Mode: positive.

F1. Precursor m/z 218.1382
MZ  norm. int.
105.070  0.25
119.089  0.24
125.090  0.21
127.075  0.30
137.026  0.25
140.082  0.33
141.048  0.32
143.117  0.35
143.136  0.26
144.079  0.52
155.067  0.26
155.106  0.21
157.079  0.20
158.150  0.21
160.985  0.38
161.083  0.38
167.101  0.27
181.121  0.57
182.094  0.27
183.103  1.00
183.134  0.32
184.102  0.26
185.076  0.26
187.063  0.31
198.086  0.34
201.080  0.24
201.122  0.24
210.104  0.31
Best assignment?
Best ion formula, uncertain: C10H20NO4+. Some main peaks are unassigned, so the spectrum may be mixed. Eluted at 1.3 min.

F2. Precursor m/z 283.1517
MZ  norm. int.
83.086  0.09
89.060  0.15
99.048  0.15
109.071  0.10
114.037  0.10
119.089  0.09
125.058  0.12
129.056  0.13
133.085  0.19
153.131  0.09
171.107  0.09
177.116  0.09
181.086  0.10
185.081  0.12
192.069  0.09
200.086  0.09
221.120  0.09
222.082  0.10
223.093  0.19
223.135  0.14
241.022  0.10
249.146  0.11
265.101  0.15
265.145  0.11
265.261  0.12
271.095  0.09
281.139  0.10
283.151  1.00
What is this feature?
Best ion formula, uncertain: C13H24NaO5+. This spectrum alone may not be enough to confirm it. Eluted at 2.1 min.

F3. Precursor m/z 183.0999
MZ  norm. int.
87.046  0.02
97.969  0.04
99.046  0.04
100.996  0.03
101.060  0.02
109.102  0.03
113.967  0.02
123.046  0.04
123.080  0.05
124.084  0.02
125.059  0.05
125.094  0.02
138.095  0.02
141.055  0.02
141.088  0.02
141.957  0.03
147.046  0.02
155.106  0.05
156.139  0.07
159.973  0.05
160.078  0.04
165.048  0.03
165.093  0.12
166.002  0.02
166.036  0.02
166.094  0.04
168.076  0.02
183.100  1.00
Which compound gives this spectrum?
Mass differences fit CO to 155.106, C2H2O to 141.088. Small ions: 101.060 C5H9O2+. Eluted at 0.8 min.

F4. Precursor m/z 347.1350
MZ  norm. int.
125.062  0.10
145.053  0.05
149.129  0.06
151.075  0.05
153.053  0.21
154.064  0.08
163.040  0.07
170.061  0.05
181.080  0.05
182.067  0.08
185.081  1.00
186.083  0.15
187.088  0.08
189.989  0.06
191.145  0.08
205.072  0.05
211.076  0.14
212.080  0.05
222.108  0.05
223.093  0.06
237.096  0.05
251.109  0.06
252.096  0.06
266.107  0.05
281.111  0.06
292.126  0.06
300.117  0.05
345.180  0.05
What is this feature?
Ion C15H23O9+, likely [M+H]+ of C15H22O9; structure open. Likely class: Organooxygen compounds. Eluted at 1.9 min.
Peak formulas, by exact mass: 151.075 C9H11O2+; 185.081 C9H13O4+; 205.072 C8H13O6+; 211.076 C14H11O2+; 237.096 C9H17O7+

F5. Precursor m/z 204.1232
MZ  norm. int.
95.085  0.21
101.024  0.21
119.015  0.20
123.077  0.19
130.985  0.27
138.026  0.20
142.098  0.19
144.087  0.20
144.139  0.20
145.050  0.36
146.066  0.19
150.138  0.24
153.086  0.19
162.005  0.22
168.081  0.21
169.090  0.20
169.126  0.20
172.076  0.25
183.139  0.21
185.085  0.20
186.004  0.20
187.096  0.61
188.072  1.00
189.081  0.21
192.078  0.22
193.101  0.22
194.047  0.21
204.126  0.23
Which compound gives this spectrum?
Best ion formula, uncertain: C9H18NO4+. Some main peaks are unassigned, so the spectrum may be mixed. Eluted at 1.1 min.

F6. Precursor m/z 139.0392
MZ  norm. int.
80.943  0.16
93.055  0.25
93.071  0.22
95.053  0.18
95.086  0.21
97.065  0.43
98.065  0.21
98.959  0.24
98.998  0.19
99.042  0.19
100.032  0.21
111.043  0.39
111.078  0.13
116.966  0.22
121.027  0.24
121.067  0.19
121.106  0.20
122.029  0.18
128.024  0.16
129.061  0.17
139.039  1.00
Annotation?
Best ion formula, uncertain: C7H7O3+. Eluted at 1.7 min.

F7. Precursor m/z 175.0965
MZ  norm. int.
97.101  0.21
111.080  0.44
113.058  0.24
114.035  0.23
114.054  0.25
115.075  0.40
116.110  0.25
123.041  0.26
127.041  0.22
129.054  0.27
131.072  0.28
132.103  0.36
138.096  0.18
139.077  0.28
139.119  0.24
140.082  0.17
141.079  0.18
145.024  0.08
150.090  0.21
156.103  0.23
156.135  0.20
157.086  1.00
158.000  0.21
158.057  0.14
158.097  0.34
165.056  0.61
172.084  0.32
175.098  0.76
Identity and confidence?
Ion C8H15O4+, likely [M+H]+ of C8H14O4; structure open. Eluted at 2.2 min.

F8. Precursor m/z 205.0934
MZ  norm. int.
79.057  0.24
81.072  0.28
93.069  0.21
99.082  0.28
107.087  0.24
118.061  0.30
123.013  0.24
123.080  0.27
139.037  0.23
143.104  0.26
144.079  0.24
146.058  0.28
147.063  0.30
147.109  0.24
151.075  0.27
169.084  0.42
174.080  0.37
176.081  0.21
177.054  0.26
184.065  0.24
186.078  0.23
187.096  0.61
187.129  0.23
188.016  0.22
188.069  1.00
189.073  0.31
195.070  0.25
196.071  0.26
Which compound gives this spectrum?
No annotation. Eluted at 1.3 min.

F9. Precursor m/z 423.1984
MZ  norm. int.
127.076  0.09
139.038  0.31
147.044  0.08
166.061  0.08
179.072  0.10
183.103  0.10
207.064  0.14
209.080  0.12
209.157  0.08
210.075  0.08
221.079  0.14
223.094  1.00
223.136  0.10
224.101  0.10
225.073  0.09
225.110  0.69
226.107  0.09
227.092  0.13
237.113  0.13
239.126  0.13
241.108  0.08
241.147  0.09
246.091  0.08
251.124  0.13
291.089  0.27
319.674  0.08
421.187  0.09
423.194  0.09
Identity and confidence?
Best ion formula, uncertain: C20H32NaO8+. This scan alone may not settle the call. Eluted at 2.2 min.
Peak formulas, by exact mass: 127.076 C7H11O2+; 139.038 C7H7O3+; 147.044 C9H7O2+; 183.103 C10H15O3+; 209.080 C11H13O4+; 221.079 C10H14NaO4+; 223.094 C10H16NaO4+; 225.073 C9H14NaO5+; 225.110 C10H18NaO4+; 227.092 C11H15O5+; 237.113 C13H17O4+; 239.126 C11H20NaO4+; 241.108 C12H17O5+; 251.124 C12H20NaO4+

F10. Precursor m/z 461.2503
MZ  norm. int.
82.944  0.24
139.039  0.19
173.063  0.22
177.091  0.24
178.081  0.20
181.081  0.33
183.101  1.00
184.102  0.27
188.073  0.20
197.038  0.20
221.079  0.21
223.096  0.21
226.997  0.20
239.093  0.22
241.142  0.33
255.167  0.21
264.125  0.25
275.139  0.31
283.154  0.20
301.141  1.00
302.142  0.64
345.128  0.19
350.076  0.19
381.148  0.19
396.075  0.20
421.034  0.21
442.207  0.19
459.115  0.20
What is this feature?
Best ion formula, uncertain: C24H38NaO7+. This scan alone may not settle the call. Eluted at 1.3 min.

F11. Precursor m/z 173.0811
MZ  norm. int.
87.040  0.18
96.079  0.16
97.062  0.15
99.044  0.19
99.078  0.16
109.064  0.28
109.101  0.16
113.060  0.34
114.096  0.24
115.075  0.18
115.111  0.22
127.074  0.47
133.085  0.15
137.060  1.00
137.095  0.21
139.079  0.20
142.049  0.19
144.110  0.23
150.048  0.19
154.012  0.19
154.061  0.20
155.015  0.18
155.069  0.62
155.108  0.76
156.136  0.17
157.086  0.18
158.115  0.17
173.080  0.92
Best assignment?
The ion is C8H13O4+. Eluted at 2.0 min.

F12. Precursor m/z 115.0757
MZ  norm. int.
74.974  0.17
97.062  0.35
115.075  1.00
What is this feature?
The ion is C6H11O2+. This scan alone may not settle the call. Eluted at 2.0 min.

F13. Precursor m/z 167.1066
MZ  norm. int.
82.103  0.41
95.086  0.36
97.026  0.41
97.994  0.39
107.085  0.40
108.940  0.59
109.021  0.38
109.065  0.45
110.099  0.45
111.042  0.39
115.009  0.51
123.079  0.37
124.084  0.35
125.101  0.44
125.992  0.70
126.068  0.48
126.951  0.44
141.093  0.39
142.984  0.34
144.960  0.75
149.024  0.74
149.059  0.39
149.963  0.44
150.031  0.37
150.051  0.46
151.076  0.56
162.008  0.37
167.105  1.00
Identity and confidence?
Mass differences fit C2H4O2 to 107.085. Small ions: 151.076 C9H11O2+, 107.085 C8H11+, 95.086 C7H11+. Eluted at 1.6 min.

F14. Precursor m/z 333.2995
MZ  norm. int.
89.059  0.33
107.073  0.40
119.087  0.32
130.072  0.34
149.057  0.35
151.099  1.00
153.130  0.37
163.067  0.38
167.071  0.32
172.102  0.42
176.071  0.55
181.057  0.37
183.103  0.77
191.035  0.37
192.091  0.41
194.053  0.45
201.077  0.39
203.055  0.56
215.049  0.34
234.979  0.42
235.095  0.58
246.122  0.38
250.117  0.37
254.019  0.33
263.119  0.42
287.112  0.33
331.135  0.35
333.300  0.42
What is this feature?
Best ion formula, uncertain: C19H41O4+. This spectrum alone may not be enough to confirm it. Some main peaks are unassigned, so the spectrum may be mixed. Eluted at 1.1 min.

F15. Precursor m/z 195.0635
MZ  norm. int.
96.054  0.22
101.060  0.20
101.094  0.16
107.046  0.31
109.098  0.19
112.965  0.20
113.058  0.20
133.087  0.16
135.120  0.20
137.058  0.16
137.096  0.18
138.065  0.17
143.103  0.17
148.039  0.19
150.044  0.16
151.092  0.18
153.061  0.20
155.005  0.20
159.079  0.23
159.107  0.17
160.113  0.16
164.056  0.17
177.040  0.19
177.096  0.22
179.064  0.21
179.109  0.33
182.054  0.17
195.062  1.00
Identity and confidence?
Best ion formula, uncertain: C8H12NaO4+. Some main peaks are unassigned, so the spectrum may be mixed. Eluted at 2.0 min.

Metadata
Listed for the study as a whole: Homo sapiens, environmental samples
MS platform: maXis
Preparation in this study: Swab samples extracted and analysed by LC-MS/MS on a maXis QTOF instrument; samples run in 96-well plates.
Sample metadata: material: house floor surface
Data set: Amazon skin and environmental samples
Accession: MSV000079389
